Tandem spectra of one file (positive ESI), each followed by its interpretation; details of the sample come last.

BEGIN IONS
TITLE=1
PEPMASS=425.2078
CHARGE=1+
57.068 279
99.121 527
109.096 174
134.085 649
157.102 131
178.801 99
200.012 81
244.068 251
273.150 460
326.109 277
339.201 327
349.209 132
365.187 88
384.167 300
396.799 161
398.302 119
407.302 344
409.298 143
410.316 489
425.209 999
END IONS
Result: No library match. Formula: undetermined. Precursor loses C2H4O2 to 365.187. By mass alone: 57.068 C4H9+. RT = 163 s

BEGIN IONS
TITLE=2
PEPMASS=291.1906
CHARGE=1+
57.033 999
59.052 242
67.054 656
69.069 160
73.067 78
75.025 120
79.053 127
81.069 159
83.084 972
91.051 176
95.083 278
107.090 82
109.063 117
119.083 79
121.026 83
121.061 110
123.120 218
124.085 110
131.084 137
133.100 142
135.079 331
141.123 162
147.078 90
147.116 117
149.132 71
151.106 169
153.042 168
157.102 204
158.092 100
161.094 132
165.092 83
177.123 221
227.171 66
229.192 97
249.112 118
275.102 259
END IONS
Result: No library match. Candidate ion formulas, none certain: C13H27N2O5+ (68% of fragment height). The first would be C13H26N2O5 as [M+H]+. If C13H27N2O5+: fragments: 229.192 C12H25N2O2+, 177.123 C7H17N2O3+, 165.092 C10H13O2+, 151.106 C5H15N2O3+, 149.132 C11H17+, 147.116 C11H15+, 135.079 C9H11O+, 133.100 C10H13+, 131.084 C10H11+, 121.061 C3H9N2O3+, 121.026 C2H5N2O4+, 91.051 C2H7N2O2+, 83.084 C6H11+, 81.069 C6H9+, 79.053 C6H7+, 69.069 C5H9+, 67.054 C5H7+, 57.033 C3H5O+. RT = 116 s

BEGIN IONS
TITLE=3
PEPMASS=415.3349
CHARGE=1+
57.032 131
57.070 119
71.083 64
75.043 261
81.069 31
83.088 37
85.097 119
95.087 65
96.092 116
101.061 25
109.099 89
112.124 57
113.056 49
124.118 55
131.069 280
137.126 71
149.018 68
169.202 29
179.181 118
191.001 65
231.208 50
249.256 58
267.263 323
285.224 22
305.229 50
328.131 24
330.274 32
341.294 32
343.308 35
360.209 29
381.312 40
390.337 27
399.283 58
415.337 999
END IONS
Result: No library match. Formula: undetermined. By mass alone: 95.087 C7H11+, 75.043 C3H7O2+, 57.070 C4H9+, 57.032 C3H5O+. RT = 171 s

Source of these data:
Sample origin: Antarctic bacteria
MS platform: Agilent QTOF
Treatment: untreated control
Medium: ISP4
Dataset: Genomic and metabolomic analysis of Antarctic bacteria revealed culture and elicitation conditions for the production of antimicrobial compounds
Keywords: Metabolome, Antarctic, Bacteria
